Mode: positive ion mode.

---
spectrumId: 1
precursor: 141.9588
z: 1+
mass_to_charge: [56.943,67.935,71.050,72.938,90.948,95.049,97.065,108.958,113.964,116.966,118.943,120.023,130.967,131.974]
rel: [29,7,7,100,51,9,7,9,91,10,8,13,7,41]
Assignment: Reads as inorganic or metal-containing ion. RT 0.7 min.

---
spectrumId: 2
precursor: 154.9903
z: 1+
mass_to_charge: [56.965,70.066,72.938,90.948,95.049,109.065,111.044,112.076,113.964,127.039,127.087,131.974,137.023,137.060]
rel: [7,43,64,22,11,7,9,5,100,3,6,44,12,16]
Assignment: Likely iron adduct ion: FeC4H7N2O+. RT 0.7 min.

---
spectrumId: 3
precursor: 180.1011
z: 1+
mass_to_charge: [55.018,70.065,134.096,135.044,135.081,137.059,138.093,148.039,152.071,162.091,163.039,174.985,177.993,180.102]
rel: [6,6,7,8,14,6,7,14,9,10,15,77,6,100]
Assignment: Ion formula probably C10H14NO2+. A better scan would help confirm this. RT 0.8 min.

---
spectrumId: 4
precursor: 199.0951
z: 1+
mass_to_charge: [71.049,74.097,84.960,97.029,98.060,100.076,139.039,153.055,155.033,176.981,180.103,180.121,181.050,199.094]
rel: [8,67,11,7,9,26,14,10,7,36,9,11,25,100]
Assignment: Low-mass fragments fit 153.055 C8H9O3+, 139.039 C7H7O3+, 97.029 C5H5O2+, 71.049 C4H7O+. RT 0.8 min.

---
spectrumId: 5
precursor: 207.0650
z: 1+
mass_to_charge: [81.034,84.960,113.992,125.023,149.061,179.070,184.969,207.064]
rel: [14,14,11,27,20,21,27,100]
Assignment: Ion formula probably C11H11O4+. RT 0.8 min.
Fragment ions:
  207.064 C11H11O4+ (precursor)
  179.070 C10H11O3+ (loss of CO)
  149.061 C9H9O2+ (loss of C2H2O2)
  125.023 C6H5O3+ (loss of C5H6O)
  81.034 C5H5O+ (loss of C6H6O3)
Possible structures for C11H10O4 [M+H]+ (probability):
  6-cyclopropyloxy-1,3-benzodioxole-5-carbaldehyde, O=Cc1cc2c(cc1OC1CC1)OCO2: 0.20
  4,7-dimethoxy-3H-indene-1,2-dione, COc1ccc(OC)c2c1CC(=O)C2=O: 0.06
  other: 0.74

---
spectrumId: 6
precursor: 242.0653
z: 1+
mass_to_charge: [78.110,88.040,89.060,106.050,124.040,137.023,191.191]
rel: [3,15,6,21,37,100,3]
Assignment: Tentatively N-(2,3-Dihydroxybenzoyl)-serine, O=C(NC(CO)C(=O)O)c1cccc(O)c1O (C10H11NO6, [M+H]+). Class: Carboxylic acids and derivatives. RT 0.8 min.
Fragment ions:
  137.023 C7H5O3+ (loss of C3H7NO3)
  124.040 C6H6NO2+ (loss of C4H6O4)
  106.050 C3H8NO3+ (loss of C7H4O3)
  89.060 C4H9O2+ (loss of C6H3NO4)
  88.040 C3H6NO2+ (loss of C7H6O4)
Possible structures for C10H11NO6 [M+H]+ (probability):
  N-(2,3-Dihydroxybenzoyl)-serine, O=C(NC(CO)C(=O)O)c1cccc(O)c1O: 0.51
  2-[(2,4-dihydroxybenzoyl)amino]-3-hydroxypropanoic acid, O=C(NC(CO)C(=O)O)c1ccc(O)cc1O: 0.14
  2-[(2,6-dihydroxybenzoyl)amino]-3-hydroxypropanoic acid, O=C(NC(CO)C(=O)O)c1c(O)cccc1O: 0.07
  other: 0.28

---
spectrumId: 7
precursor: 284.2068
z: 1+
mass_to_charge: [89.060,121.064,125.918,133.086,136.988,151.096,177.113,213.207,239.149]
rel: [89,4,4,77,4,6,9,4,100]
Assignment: Tentatively 3,6,9,12,15-Pentaoxaheptadecan-1-ol, CCOCCOCCOCCOCCOCCO (C12H26O6, [M+NH4]+). Class: Organooxygen compounds. RT 0.8 min.
Fragment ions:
  239.149 C10H23O6+ (loss of C2H7N)
  151.096 C6H15O4+ (loss of C6H15NO2)
  133.086 C6H13O3+ (loss of C6H17NO3)
  89.060 C4H9O2+ (loss of C8H21NO4)
Possible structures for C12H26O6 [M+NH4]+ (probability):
  3,6,9,12,15-Pentaoxaheptadecan-1-ol, CCOCCOCCOCCOCCOCCO: 0.54
  other: 0.46

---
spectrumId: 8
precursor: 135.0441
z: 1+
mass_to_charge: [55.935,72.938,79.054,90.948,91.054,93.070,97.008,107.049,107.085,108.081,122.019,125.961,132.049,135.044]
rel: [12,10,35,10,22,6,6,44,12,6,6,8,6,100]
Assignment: The ion is C8H7O2+. RT 0.8 min.

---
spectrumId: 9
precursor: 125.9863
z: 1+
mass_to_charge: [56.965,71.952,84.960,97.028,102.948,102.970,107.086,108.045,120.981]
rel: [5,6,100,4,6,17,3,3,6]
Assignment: Likely calcium adduct ion: CaC3H4NO2+. RT 0.8 min.

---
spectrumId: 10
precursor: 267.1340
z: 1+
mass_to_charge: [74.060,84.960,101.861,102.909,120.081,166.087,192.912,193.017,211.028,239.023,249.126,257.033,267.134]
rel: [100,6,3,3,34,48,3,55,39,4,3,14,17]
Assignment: [M+H]+ of C13H18N2O4; probably H-Thr-Phe-OH, CC(O)C(N)C(=O)NC(Cc1ccccc1)C(=O)O or a near isomer. Class: Carboxylic acids and derivatives. A better scan would help confirm this. RT 0.9 min.
Fragment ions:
  267.134 C13H19N2O4+ (precursor)
  166.087 C9H12NO2+ (loss of C4H7NO2)
  120.081 C8H10N+ (loss of C5H9NO4)
  74.060 C3H8NO+ (loss of C10H11NO3)
Possible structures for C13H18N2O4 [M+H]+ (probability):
  H-Thr-Phe-OH, CC(O)C(N)C(=O)NC(Cc1ccccc1)C(=O)O: 0.42
  other: 0.58

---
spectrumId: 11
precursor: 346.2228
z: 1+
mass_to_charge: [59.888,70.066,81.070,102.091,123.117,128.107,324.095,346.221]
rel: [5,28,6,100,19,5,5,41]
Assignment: Ion formula probably C17H32NO6+. A better scan would help confirm this. RT 0.9 min.
Fragment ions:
  346.221 C17H32NO6+ (precursor)
  128.107 C7H14NO+
  123.117 C9H15+
  102.091 C5H12NO+
  81.070 C6H9+
  70.066 C4H8N+

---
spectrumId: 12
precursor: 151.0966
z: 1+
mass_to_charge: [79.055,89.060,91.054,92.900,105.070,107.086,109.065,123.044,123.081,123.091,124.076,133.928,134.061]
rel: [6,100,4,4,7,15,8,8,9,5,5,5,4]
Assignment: [M+H]+ of C6H14O4; a weak lead is Triethylene glycol, OCCOCCOCCO or something close to it. Class: Organooxygen compounds. RT 0.9 min.
Fragment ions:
  89.060 C4H9O2+ (loss of C2H6O2)
  79.055 C6H7+ (loss of H8O4)
Possible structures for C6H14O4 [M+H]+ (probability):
  Triethylene glycol, OCCOCCOCCO: 0.45
  other: 0.55

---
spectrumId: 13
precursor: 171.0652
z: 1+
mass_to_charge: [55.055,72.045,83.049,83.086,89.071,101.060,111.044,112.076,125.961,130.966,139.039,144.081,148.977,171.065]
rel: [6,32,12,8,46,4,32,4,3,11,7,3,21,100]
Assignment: Likely formula C8H10O4 ([M+H]+, ion C8H11O4+). RT 1.0 min.

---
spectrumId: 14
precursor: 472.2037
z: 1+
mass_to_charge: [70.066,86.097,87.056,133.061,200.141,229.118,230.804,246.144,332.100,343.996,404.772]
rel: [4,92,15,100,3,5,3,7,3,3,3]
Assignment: Ion formula probably C19H30N5O9+. RT 1.0 min.
Fragment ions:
  246.144 C10H20N3O4+
  229.118 C10H17N2O4+
  133.061 C4H9N2O3+
  87.056 C3H7N2O+
  86.097 C5H12N+
Possible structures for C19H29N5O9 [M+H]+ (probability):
  CC(C)CC(NC(=O)C(CC(=O)O)NC(=O)C1CCC(=O)N1)C(=O)NC(CC(N)=O)C(=O)O (in silico): 0.15
  other: 0.85

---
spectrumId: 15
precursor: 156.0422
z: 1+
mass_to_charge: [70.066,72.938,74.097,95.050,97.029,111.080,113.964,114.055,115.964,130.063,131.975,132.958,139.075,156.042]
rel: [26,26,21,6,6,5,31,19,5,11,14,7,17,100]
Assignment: Low-mass fragments fit 97.029 C5H5O2+, 95.050 C6H7O+. RT 1.0 min.

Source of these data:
Species: Homo sapiens
MS platform: Q Exactive
Preparation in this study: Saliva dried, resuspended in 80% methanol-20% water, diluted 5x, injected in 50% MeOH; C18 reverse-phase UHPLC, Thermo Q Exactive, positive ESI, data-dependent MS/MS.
Extract: 80% methanol
Time: 10:00 h
Material: saliva
Study: SEED - Saliva Dataset
